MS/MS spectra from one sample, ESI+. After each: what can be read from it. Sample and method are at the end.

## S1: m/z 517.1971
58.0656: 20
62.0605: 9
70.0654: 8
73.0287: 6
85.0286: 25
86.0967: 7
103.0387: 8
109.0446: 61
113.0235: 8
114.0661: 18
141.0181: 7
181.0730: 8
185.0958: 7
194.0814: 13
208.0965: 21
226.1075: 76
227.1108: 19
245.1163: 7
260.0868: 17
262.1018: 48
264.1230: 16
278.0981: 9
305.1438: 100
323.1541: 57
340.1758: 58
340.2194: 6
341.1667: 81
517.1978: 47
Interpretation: C26H30FN2O8+; most likely C26H29FN2O8 as [M+H]+. No structure assigned. Class: Organooxygen compounds. Confidence 0.79. RT = 2.8 min.
Possible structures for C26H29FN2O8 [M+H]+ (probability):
  CN(C)CCC(OC1OC(C(=O)O)C(O)C(O)C1O)C1(c2ccc(F)cc2)OCc2cc(C#N)ccc21 (in silico) (0.05)
  CN(C)CCCC1(c2ccc(F)cc2OC2OC(C(=O)O)C(O)C(O)C2O)OCc2cc(C#N)ccc21 (in silico) (0.04)
  CN(C)CCC=C(c1ccc(F)c(O)c1)c1ccc(C#N)cc1COC1OC(C(=O)O)C(O)C(O)C1O (in silico) (0.03)
  CN(C)CC(CC1(c2ccc(F)cc2)OCc2cc(C#N)ccc21)OC1OC(C(=O)O)C(O)C(O)C1O (in silico) (0.03)
  other (0.85)

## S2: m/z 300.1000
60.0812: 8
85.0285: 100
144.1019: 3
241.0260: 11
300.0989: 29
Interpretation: Best ion formula, uncertain: C14H19ClNO4+. Confidence 0.87. RT = 2.9 min

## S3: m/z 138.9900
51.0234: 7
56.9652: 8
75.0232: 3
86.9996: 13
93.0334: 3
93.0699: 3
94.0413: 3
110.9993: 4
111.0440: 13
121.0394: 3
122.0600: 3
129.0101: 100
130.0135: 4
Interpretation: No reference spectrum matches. No confident formula. RT = 2.9 min

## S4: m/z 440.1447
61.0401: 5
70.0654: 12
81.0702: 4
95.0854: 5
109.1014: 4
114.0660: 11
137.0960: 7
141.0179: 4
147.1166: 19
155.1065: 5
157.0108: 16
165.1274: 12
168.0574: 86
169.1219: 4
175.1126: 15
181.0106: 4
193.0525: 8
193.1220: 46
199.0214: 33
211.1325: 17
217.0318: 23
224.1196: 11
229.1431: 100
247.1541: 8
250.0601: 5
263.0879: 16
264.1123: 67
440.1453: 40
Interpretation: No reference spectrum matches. No confident formula. Mass differences fit C6H8O6 to 264.1123. By mass alone: 165.1274 C11H17O+, 147.1166 C11H15+, 70.0654 C4H8N+. RT = 3.0 min

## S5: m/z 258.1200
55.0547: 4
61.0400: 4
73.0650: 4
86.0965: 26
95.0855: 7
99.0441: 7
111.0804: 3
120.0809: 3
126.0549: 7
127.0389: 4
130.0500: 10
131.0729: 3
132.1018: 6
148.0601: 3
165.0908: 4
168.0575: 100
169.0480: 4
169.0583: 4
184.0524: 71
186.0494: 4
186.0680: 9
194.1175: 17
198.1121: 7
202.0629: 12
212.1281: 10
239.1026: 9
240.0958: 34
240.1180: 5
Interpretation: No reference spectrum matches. No confident formula. By mass alone: 99.0441 C5H7O2+, 95.0855 C7H11+, 86.0965 C5H12N+. Commonly read as 86.0965 (leucine or isoleucine immonium), though other structures fit. RT = 3.0 min

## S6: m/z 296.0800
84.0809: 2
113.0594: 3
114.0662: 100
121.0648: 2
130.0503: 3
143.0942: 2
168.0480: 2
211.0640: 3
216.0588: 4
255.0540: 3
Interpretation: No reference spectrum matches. Candidate ion formulas, none certain: C11H14N5O3S+ (score 0.12, explains 96%). By mass alone: 114.0662 C4H8N3O+. RT = 3.0 min

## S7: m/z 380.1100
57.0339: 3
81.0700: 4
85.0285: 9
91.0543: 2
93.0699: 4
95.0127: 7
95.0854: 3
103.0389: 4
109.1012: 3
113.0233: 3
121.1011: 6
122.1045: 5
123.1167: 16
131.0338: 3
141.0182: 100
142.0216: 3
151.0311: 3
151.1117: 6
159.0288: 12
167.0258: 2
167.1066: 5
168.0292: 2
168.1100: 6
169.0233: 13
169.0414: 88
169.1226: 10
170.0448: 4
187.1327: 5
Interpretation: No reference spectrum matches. No confident formula. By mass alone: 169.1226 C10H17O2+, 123.1167 C9H15+, 85.0285 C4H5O2+. RT = 3.0 min

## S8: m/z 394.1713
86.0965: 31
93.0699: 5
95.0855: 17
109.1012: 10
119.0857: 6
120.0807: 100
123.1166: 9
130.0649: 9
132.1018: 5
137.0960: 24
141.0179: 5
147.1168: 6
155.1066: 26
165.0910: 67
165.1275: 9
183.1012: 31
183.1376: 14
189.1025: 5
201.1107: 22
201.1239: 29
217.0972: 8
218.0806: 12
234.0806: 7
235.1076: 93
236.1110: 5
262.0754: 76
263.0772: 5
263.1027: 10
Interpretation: Best ion formula, uncertain: C16H28NO10+. A better scan would help confirm this. Confidence 0.73. RT = 3.1 min

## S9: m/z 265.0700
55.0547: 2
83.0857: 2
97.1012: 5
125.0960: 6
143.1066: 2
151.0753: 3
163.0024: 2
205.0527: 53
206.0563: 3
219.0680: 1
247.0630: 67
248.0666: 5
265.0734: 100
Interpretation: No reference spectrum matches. No confident formula. By mass alone: 125.0960 C8H13O+, 97.1012 C7H13+. RT = 3.1 min

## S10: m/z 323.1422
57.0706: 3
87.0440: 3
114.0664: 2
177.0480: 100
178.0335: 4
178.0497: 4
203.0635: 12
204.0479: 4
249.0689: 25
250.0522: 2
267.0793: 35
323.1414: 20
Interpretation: C16H23N2O3S+; most likely C16H22N2O3S as [M+H]+. No structure assigned. Confidence 0.76. RT = 3.1 min

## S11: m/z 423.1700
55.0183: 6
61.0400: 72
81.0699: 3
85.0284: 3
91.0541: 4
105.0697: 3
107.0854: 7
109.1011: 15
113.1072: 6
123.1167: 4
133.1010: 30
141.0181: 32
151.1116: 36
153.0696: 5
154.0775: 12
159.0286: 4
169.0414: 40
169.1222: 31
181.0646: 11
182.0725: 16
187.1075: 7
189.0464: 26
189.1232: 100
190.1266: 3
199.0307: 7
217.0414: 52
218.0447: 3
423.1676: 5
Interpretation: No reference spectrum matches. Candidate ion formulas, none certain: C24H24FN2O4+ (score 0.08, explains 100%). By mass alone: 151.1116 C10H15O+, 133.1010 C10H13+, 109.1011 C8H13+. RT = 3.1 min

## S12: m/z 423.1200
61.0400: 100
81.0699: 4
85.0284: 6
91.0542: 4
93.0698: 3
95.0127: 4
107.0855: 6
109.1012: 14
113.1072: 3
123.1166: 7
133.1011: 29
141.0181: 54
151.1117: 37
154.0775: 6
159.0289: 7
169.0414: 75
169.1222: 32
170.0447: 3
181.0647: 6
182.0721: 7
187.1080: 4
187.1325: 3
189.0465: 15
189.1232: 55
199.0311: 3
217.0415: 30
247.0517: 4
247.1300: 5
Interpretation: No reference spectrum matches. No confident formula. By mass alone: 151.1117 C10H15O+, 133.1011 C10H13+, 109.1012 C8H13+. RT = 3.1 min

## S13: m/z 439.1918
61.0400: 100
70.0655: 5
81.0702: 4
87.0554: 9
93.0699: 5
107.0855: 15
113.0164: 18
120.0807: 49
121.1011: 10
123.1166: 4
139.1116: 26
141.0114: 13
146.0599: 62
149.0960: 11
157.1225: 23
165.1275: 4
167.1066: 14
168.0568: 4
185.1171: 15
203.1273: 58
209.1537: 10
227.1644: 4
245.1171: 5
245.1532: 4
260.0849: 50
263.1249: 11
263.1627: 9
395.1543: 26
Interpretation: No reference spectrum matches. Candidate ion formulas, none certain: C17H31N2O11+ (score 0.60, explains 88%). By mass alone: 157.1225 C9H17O2+, 120.0807 C8H10N+, 107.0855 C8H11+. Commonly read as 120.0807 (phenylalanine immonium), though other structures fit. RT = 3.2 min

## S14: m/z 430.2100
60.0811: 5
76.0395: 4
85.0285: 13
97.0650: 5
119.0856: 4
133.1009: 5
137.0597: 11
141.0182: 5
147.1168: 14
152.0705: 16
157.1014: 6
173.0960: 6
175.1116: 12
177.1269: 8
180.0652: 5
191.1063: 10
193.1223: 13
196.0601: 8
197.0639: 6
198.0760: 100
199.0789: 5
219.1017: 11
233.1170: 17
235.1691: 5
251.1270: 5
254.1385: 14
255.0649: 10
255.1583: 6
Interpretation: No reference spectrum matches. No confident formula. By mass alone: 152.0705 C8H10NO2+, 147.1168 C11H15+, 85.0285 C4H5O2+. RT = 3.2 min

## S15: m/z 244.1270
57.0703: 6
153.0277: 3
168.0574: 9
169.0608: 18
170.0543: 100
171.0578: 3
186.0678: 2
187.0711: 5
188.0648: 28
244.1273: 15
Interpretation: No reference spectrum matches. No confident formula. Mass differences fit C4H8 to 188.0648. By mass alone: 57.0703 C4H9+. RT = 3.2 min

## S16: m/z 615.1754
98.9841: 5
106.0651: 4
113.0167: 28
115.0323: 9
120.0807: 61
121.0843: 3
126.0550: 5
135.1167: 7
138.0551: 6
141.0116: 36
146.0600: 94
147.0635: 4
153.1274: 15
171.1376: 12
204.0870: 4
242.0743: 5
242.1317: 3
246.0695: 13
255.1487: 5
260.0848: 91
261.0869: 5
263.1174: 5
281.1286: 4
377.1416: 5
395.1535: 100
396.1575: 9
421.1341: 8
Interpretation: Tentatively Nc1nc(CC(=O)Nc2ccc(CCN(CC(=O)c3ccccc3)C(=O)OC3OC(C(=O)O)C(O)C(O)C3O)cc2)cs1 or a related isomer (C28H30N4O10S, [M+H]+). Confidence 0.64. RT = 3.2 min.
Possible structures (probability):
  Nc1nc(CC(=O)Nc2ccc(CCN(CC(=O)c3ccccc3)C(=O)OC3OC(C(=O)O)C(O)C(O)C3O)cc2)cs1 as [M+H]+ (0.64)
  Nc1nc(CC(=O)Nc2ccc(CCN(CC(O)c3ccc(O)cc3)C(=O)OC3OC(C(=O)O)C(O)C(O)C3O)cc2)cs1 as [M+H-H2O]+ (in silico) (0.05)
  other (0.31)

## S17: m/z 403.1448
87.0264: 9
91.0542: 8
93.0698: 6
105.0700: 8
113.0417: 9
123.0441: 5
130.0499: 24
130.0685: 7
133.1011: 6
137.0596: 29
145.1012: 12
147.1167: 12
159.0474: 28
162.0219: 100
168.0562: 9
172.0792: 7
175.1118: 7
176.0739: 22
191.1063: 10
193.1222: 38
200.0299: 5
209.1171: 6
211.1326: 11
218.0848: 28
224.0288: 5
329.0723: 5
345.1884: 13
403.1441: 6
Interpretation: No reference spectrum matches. No confident formula. By mass alone: 147.1167 C11H15+, 145.1012 C11H13+, 130.0499 C5H8NO3+. RT = 3.2 min

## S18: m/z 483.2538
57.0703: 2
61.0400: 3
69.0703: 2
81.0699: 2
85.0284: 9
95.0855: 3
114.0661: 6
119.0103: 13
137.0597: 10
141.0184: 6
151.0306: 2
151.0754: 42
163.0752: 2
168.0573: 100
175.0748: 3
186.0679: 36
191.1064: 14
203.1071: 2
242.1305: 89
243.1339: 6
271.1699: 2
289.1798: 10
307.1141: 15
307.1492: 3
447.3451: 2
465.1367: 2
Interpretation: The ion at 242.1305 would be the monomer if this is a proton-bound dimer. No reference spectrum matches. No confident formula. By mass alone: 141.0184 C6H5O4+, 114.0661 C4H8N3O+, 85.0284 C4H5O2+. RT = 3.3 min

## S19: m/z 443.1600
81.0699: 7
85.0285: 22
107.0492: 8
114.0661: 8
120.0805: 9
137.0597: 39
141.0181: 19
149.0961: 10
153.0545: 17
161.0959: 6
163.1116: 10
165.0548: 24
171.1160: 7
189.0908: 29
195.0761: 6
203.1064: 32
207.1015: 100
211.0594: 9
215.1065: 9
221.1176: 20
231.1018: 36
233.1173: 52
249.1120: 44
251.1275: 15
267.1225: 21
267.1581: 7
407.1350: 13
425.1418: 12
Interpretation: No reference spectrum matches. Candidate ion formulas, none certain: C26H23N2O5+ (score 0.48, explains 93%); C23H24FN2O6+ (score 0.16, explains 96%). By mass alone: 153.0545 C8H9O3+, 149.0961 C10H13O+, 85.0285 C4H5O2+. RT = 3.3 min

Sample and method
Organism: Homo sapiens
Acquired on: Q Exactive
Preparation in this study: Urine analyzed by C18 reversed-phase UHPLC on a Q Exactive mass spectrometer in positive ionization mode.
Sample metadata: material: urine; clinical group: healthy; method: C18 RP-UHPLC positive mode, Q Exactive
Dataset: SEED Grants - - Urine
Repository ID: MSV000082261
